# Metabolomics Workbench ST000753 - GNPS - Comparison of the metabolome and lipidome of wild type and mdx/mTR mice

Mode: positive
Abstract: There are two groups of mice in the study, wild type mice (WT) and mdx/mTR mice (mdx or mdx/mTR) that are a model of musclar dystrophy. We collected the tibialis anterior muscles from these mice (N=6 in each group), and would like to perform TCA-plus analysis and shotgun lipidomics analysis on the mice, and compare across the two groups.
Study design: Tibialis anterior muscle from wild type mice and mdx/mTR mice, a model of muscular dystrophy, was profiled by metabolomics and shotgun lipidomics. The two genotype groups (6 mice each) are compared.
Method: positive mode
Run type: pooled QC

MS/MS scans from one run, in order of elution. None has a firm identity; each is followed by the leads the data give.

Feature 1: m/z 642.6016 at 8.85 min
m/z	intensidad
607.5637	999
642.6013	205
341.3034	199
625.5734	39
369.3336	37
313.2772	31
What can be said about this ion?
Best ion formula, uncertain: C39H80NO5+.
Annotated peaks: 341.3034 = C21H41O3+ | 607.5637 = C39H75O4+ loss of H2O + NH3 | 642.6013 = C39H80NO5+ precursor

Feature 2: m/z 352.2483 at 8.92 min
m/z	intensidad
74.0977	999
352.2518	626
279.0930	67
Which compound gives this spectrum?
Ion formula C20H34NO4+; adduct and structure open. A better scan would help confirm this.

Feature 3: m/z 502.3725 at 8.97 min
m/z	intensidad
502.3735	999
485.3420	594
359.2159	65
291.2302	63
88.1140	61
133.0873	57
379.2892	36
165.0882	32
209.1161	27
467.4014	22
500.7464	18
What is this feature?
Best ion formula, uncertain: C27H52NO7+. A better scan would help confirm this.

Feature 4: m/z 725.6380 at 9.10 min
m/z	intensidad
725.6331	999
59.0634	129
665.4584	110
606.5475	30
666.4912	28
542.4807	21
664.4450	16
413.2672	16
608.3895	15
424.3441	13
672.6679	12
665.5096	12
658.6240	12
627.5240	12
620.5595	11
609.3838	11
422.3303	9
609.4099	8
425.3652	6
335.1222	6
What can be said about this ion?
Ion formula C43H85N2O6+; adduct and structure open. Another ion of the same compound would help confirm this.

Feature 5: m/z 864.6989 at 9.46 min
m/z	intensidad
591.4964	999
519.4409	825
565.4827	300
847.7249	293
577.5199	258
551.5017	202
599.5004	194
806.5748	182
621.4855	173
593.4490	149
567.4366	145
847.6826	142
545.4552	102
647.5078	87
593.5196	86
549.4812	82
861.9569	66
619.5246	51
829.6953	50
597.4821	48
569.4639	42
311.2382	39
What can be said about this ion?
Best ion formula, uncertain: C55H92NO6+. The selected precursor is its M+2 isotope peak.

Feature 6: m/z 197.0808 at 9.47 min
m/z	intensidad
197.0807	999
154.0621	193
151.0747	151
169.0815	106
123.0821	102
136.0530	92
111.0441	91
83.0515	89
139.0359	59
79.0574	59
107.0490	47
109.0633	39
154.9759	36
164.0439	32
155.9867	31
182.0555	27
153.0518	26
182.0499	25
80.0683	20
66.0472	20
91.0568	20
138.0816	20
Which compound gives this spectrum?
Ion formula C10H13O4+; adduct and structure open. A better scan would help confirm this.

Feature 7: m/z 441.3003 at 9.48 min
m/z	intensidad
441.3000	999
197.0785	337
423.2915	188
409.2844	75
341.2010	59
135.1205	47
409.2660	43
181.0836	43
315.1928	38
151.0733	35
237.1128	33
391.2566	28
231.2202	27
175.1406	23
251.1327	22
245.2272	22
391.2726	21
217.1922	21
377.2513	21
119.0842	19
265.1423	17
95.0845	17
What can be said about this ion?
Best ion formula, uncertain: C28H41O4+. This spectrum alone may not be enough to confirm it.

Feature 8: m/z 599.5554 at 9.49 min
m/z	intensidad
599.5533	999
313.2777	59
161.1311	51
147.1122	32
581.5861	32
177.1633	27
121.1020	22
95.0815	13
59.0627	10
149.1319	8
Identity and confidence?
By mass alone: 149.1319 C11H17+, 147.1122 C6H15N2O2+.

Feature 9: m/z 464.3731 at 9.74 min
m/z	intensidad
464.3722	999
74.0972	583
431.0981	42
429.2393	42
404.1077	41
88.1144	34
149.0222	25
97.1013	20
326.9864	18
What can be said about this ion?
Best ion formula, uncertain: C28H50NO4+.
Annotated peaks: 74.0972 = C4H12N+ | 149.0222 = C8H5O3+ | 464.3722 = C28H50NO4+ precursor

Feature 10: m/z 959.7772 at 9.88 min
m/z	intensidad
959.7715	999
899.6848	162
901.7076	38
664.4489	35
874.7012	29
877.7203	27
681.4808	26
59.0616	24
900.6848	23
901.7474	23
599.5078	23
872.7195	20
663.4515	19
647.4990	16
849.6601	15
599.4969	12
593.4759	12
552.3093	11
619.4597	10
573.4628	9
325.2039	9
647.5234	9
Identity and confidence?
Best ion formula, uncertain: C61H103N2O6+. Another ion of the same compound would help confirm this.

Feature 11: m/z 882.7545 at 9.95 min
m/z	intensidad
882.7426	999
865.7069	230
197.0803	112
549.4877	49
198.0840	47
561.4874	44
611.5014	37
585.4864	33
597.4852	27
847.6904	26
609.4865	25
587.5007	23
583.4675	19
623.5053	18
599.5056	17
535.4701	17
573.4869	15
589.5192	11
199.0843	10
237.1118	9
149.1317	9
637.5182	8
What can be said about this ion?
Ion formula C56H100NO6+; adduct and structure open. Likely class: Glycerolipids.
Annotated peaks: 197.0803 = C10H13O4+ | 237.1118 = C13H17O4+ | 535.4701 = C34H63O4+ | 549.4877 = C35H65O4+ | 561.4874 = C36H65O4+ | 573.4869 = C37H65O4+ | 583.4675 = C38H63O4+ | 585.4864 = C38H65O4+ | 587.5007 = C38H67O4+ | 589.5192 = C38H69O4+ | 597.4852 = C39H65O4+ | 599.5056 = C39H67O4+ | 609.4865 = C40H65O4+ | 611.5014 = C40H67O4+ | 623.5053 = C41H67O4+ | 882.7426 = C56H100NO6+ precursor

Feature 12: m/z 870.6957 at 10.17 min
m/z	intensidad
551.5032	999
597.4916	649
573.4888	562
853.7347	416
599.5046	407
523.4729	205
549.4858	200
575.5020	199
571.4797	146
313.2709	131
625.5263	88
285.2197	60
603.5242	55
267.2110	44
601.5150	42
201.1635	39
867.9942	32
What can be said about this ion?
Best ion formula, uncertain: C52H97KNO6+. Another ion of the same compound would help confirm this.
Annotated peaks: 267.2110 = C20H27+ | 285.2197 = C20H29O+ | 313.2709 = C19H37O3+ | 523.4729 = C33H63O4+ | 549.4858 = C35H65O4+ | 551.5032 = C35H67O4+ | 573.4888 = C37H65O4+ | 575.5020 = C37H67O4+ | 599.5046 = C39H67O4+ | 601.5150 = C39H69O4+ | 603.5242 = C41H72K+

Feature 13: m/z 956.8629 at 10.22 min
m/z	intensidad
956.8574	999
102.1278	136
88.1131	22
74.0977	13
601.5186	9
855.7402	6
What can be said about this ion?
Best ion formula, uncertain: C61H114NO6+. Likely class: Glycerolipids.
Annotated peaks: 601.5186 = C39H69O4+ | 855.7402 = C55H99O6+ | 956.8574 = C61H114NO6+ precursor

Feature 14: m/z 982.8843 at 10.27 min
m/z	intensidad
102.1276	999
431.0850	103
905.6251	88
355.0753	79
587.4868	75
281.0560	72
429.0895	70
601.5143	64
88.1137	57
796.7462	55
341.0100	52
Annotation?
Best ion formula, uncertain: C63H116NO6+. A better scan would help confirm this.
Annotated peaks: 601.5143 = C39H69O4+

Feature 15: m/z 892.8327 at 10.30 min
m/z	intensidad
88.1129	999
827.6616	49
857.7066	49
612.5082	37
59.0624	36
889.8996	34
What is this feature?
Best ion formula, uncertain: C56H110NO6+. A better scan would help confirm this.
